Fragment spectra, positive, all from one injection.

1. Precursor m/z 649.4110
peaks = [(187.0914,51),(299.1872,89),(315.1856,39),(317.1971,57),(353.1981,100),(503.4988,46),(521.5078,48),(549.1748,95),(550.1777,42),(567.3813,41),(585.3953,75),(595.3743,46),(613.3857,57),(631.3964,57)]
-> Best ion formula, uncertain: C40H57O7+. This scan alone may not settle the call. Much of the strong signal is not assigned to this ion. tR 385 s.

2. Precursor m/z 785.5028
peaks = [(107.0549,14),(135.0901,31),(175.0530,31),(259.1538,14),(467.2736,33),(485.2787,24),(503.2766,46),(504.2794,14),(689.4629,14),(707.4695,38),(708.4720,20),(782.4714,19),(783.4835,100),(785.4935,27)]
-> No annotation. tR 361 s.

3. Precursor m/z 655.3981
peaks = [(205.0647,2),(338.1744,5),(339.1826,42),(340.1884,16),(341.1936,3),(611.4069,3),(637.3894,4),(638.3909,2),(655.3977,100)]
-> Likely formula C40H56O6 ([M+Na]+, ion C40H56NaO6+). tR 353 s.

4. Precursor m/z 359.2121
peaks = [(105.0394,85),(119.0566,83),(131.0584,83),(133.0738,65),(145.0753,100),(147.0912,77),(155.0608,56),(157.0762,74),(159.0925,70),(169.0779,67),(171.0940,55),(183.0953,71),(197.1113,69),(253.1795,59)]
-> By mass alone: 157.0762 C10H9N2+, 155.0608 C10H7N2+, 147.0912 C9H11N2+. tR 352 s.

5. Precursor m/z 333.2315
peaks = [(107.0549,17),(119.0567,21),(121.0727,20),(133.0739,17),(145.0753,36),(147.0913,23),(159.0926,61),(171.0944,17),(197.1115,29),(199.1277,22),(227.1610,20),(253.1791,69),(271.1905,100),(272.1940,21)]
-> By mass alone: 147.0913 C9H11N2+. tR 367 s.

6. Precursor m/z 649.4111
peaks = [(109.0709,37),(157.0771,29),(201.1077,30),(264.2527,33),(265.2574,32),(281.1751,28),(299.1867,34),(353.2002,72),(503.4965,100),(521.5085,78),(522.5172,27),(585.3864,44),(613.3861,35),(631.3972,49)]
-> Best ion formula, uncertain: C40H57O7+. Much of the strong signal is not assigned to this ion. tR 390 s.

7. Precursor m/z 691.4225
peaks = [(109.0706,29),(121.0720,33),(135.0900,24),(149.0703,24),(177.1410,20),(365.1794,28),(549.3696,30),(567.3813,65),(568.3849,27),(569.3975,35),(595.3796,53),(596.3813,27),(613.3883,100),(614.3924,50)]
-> Best ion formula, uncertain: C42H59O8+. This scan alone may not settle the call. tR 373 s.

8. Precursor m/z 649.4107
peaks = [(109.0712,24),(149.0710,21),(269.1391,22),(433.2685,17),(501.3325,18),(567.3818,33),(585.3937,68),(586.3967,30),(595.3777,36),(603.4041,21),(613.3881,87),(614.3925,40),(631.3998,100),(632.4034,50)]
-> Best ion formula, uncertain: C40H57O7+. tR 376 s.
Peak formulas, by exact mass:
269.1391: C14H21O5+
567.3818: C39H51O3+ (loss of CH6O4)
585.3937: C39H53O4+ (loss of CH2O2 + H2O)
595.3777: C40H51O4+ (loss of 3 H2O)
603.4041: C39H55O5+ (loss of CH2O2)
613.3881: C40H53O5+ (loss of 2 H2O)
631.3998: C40H55O6+ (loss of H2O)

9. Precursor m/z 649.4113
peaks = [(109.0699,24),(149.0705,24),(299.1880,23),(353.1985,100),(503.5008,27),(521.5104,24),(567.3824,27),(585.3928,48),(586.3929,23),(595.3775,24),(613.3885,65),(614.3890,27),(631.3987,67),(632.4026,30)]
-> Best ion formula, uncertain: C40H57O7+. tR 388 s.

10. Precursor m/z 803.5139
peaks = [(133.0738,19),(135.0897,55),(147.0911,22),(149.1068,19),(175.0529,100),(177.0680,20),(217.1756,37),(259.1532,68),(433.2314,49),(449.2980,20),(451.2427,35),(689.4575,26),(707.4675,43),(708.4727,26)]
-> By mass alone: 149.1068 C9H13N2+, 147.0911 C9H11N2+. tR 354 s.

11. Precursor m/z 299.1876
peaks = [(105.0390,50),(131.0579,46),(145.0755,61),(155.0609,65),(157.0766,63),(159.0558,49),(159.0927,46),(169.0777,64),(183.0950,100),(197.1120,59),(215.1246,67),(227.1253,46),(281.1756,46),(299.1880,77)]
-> Mass differences fit H2O to 281.1756. By mass alone: 157.0766 C10H9N2+, 155.0609 C10H7N2+, 145.0755 C9H9N2+. tR 372 s.

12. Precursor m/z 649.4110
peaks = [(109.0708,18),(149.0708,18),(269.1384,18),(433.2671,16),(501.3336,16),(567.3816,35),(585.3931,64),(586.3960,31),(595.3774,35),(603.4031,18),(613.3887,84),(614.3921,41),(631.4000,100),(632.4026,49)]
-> Best ion formula, uncertain: C40H57O7+. tR 375 s.
Peak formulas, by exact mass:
269.1384: C14H21O5+
567.3816: C39H51O3+ (loss of CH6O4)
585.3931: C39H53O4+ (loss of CH2O2 + H2O)
595.3774: C40H51O4+ (loss of 3 H2O)
603.4031: C39H55O5+ (loss of CH2O2)
613.3887: C40H53O5+ (loss of 2 H2O)
631.4000: C40H55O6+ (loss of H2O)

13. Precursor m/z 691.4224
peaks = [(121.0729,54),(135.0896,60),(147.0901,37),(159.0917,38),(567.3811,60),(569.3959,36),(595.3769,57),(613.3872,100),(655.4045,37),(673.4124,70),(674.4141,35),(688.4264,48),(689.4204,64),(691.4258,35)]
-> Mass differences fit H2O to 673.4124. By mass alone: 159.0917 C10H11N2+. Commonly read as 159.0917 (tryptophan immonium), though other structures fit. tR 361 s.

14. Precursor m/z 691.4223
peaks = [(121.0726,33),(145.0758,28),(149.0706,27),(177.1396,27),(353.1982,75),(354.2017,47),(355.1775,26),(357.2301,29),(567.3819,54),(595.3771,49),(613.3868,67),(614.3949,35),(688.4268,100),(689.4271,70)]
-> Best ion formula, uncertain: C42H59O8+. This scan alone may not settle the call. tR 379 s.

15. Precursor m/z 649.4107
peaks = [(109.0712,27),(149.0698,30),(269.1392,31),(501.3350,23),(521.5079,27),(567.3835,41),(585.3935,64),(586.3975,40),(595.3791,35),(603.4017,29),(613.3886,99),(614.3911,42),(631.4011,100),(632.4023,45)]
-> Best ion formula, uncertain: C40H57O7+. tR 382 s.

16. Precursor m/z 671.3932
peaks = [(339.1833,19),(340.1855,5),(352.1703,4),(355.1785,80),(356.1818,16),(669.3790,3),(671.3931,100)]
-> Best ion formula, uncertain: C40H56NaO7+. This ion alone may not settle the call. tR 376 s.

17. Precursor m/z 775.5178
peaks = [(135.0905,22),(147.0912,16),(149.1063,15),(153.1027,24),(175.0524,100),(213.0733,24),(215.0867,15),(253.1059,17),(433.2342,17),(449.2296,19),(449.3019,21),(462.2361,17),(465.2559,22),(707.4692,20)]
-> By mass alone: 153.1027 C8H13N2O+, 147.0912 C9H11N2+. tR 379 s.

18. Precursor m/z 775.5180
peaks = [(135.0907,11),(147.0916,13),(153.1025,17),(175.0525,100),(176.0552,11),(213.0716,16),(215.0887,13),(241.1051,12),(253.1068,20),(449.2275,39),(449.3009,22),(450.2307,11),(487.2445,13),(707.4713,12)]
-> By mass alone: 153.1025 C8H13N2O+, 147.0916 C9H11N2+. tR 371 s.

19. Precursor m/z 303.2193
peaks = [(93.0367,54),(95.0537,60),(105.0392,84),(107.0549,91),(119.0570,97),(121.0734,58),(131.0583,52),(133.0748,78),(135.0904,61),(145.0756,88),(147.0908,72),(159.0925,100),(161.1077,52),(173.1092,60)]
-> By mass alone: 161.1077 C10H13N2+, 145.0756 C9H9N2+. tR 350 s.

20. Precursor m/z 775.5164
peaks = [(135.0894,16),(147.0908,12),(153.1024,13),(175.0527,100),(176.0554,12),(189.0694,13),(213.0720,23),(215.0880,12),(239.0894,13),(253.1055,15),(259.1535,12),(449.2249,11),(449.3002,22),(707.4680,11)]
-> By mass alone: 153.1024 C8H13N2O+. tR 370 s.

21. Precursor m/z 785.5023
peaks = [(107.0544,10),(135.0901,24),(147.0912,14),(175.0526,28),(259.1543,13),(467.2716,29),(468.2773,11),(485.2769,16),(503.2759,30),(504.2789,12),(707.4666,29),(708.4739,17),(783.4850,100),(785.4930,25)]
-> By mass alone: 147.0912 C9H11N2+. tR 362 s.

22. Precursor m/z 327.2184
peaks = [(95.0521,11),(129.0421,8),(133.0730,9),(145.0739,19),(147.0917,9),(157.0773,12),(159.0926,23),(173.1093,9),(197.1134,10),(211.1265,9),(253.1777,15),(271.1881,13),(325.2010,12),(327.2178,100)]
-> By mass alone: 147.0917 C9H11N2+. tR 366 s.

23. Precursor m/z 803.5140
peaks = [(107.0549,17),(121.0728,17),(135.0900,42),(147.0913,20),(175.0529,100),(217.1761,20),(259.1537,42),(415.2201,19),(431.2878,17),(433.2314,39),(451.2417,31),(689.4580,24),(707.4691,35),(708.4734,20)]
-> By mass alone: 147.0913 C9H11N2+. tR 360 s.

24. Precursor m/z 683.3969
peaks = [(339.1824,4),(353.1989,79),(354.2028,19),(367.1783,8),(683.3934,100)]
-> Tentative formulas, best first: C31H59N2O14+ 0.10. tR 386 s.

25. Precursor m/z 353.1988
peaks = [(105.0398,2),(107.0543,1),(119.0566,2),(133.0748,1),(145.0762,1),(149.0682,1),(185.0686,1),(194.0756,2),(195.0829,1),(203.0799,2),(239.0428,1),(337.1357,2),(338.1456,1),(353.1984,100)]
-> By mass alone: 145.0762 C9H9N2+. tR 373 s.

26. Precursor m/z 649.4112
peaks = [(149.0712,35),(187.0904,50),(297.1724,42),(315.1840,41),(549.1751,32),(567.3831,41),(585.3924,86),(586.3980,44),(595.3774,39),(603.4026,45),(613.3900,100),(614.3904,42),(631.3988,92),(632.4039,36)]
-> Best ion formula, uncertain: C40H57O7+. This scan alone may not settle the call. tR 383 s.

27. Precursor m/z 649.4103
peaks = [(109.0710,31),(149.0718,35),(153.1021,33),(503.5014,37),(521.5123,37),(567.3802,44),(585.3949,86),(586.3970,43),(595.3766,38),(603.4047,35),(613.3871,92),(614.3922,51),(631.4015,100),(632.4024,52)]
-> Best ion formula, uncertain: C40H57O7+. tR 378 s.

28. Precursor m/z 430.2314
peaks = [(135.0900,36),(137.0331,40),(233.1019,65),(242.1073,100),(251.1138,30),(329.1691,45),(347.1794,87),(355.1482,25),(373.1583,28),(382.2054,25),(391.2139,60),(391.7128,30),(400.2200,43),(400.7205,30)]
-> Mass differences fit CH2O to 400.2200. tR 355 s.

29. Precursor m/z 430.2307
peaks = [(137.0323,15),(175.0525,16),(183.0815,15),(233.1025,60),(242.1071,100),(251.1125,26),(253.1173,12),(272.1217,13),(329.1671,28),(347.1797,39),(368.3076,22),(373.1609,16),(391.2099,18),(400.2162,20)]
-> Unassigned. tR 361 s.

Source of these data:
Organism: Sarcophyton glaucum
Instrument: maXis
Study design: Soft coral Sarcophyton colonies were collected at many reef sites and extracted for untargeted LC-MS/MS metabolomics. The design allows comparison of chemistry between two species and between genetic clades of S. glaucum.
Method: C18 reverse phase, ESI positive, maXis
Extract: dichloromethane-methanol (1:1)
Latitude and longitude as deposited: 7.27 N, 134.53 E
Genotype: clade F
Material: soft coral tissue, dried
Study: Sarcophyton coral samples from Palau
Keywords: coral
